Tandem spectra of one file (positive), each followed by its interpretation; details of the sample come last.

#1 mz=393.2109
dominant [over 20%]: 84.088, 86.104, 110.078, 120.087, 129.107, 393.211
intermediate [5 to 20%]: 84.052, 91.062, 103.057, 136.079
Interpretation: Not annotated. Retention time: 145 s.

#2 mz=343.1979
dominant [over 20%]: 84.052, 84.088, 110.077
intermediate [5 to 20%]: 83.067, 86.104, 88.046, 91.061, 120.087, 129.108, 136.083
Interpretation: Best ion formula, uncertain: C15H27N4O5+. This spectrum alone may not be enough to confirm it. Much of the strong signal is not assigned to this ion. Retention time: 138 s.

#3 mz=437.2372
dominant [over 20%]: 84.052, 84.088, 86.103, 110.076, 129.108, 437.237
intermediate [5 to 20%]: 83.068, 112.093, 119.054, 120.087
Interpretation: Unknown. Retention time: 146 s.

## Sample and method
Acquired on: impact
Study design: Mouse ears were infected intradermally with Leishmania major or left uninfected, and tissue from the lesion center and the surrounding edge was collected 8 weeks later. The study asks how infection changes host tissue metabolite profiles, mainly glycerophosphocholines.
Sample: run type: pooled QC; method: aqueous extract, LC-MS positive
Study: Leishmania major ear infection Apr 2017
